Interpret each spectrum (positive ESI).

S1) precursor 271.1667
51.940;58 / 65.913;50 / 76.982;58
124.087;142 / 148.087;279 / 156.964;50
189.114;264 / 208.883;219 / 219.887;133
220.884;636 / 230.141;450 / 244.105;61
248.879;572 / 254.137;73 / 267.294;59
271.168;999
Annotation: Composition C14H19N6+; not identified further. Another ion of the same compound would help confirm this. Retention 708 s.

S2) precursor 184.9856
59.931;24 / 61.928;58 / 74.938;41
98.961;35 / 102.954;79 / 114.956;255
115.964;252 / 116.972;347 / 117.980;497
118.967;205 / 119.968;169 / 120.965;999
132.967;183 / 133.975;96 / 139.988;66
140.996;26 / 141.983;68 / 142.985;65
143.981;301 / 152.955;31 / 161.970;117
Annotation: Likely inorganic or metal-containing ion. A better scan would help confirm this. Retention 709 s.

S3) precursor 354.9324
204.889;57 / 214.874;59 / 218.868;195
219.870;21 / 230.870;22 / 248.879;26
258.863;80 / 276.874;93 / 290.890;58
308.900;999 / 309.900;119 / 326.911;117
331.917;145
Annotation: Likely inorganic or metal-containing ion. Retention 709 s.

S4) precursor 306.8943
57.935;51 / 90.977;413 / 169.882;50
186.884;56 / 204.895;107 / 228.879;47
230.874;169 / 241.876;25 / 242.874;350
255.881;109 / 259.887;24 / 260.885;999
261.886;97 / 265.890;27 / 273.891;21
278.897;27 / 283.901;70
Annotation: Likely inorganic or metal-containing ion. Retention 709 s.

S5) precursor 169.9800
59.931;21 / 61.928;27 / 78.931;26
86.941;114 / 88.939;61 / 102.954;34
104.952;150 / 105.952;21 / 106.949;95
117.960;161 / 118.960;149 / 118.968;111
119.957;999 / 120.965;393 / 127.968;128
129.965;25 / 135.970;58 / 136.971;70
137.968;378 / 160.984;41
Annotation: Likely inorganic or metal-containing ion. Retention 709 s.

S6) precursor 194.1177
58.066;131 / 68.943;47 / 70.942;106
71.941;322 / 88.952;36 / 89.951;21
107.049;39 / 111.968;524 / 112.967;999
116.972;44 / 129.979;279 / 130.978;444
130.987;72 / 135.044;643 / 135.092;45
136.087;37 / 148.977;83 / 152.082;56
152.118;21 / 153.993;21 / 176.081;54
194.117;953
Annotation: C11H16NO2+; most likely C11H16NO2 as [M]+. No structure assigned. Much of the strong signal is not assigned to this ion. Retention 709 s.

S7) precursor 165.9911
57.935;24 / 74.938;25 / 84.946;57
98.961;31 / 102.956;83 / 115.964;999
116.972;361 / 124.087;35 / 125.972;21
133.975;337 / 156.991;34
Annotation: Likely inorganic or metal-containing ion. Retention 710 s.

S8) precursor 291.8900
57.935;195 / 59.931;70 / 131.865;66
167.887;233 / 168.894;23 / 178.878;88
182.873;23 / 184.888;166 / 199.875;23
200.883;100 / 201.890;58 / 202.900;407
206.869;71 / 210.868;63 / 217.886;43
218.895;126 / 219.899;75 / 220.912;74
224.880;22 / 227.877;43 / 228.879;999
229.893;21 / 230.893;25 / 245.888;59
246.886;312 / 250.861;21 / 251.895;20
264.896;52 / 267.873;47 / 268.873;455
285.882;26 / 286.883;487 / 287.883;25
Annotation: Likely inorganic or metal-containing ion. Retention 710 s.

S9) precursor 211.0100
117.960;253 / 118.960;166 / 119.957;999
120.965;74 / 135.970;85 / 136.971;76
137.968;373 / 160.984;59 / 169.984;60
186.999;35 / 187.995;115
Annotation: Likely inorganic or metal-containing ion. Retention 710 s.

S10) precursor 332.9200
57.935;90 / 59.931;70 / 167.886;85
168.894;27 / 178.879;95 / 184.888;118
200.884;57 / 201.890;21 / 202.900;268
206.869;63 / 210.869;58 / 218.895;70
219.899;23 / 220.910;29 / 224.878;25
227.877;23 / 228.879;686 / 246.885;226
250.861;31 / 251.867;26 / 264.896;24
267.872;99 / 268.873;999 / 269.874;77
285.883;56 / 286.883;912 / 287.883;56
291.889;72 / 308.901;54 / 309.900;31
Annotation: Likely inorganic or metal-containing ion. Retention 710 s.

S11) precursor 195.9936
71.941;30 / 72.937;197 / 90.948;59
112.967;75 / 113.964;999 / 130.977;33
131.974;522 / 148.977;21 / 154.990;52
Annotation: Likely inorganic or metal-containing ion. Retention 711 s.

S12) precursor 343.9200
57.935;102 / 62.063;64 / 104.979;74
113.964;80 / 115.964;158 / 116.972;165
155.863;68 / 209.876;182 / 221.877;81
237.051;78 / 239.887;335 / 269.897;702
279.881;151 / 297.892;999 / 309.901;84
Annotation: Likely inorganic or metal-containing ion. Retention 712 s.

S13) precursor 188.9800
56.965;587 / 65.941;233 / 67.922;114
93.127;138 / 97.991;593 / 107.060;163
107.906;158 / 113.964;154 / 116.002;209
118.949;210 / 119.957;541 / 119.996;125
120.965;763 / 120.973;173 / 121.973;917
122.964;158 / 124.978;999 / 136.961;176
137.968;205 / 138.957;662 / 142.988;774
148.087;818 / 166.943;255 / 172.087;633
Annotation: Likely inorganic or metal-containing ion. Retention 712 s.

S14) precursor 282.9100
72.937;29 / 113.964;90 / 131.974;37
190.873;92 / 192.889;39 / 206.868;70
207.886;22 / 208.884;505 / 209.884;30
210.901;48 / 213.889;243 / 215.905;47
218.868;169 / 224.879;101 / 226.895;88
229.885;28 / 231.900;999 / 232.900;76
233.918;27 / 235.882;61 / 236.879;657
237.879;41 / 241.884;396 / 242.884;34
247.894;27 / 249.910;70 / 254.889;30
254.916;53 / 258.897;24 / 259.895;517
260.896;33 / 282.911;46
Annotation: Likely inorganic or metal-containing ion. Retention 712 s.

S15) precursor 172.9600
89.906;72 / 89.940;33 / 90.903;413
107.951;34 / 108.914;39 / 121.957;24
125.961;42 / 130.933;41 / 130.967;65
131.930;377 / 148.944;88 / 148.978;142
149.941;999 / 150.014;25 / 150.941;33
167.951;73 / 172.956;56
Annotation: Likely inorganic or metal-containing ion. Retention 712 s.

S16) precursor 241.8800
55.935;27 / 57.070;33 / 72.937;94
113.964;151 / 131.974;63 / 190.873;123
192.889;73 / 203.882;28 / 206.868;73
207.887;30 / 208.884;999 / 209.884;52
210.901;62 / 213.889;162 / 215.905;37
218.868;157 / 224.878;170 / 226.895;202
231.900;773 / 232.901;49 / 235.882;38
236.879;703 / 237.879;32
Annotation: Likely inorganic or metal-containing ion. Retention 712 s.

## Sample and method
Source: Mus musculus
MS platform: Q Exactive
Preparation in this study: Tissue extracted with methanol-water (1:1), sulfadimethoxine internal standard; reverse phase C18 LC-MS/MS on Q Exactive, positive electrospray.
Material: jejunum
Method: reverse phase C18, positive ESI, Q Exactive
Extract: methanol-water (1:1)
Study: ABX 3D Mouse Plates 1-16
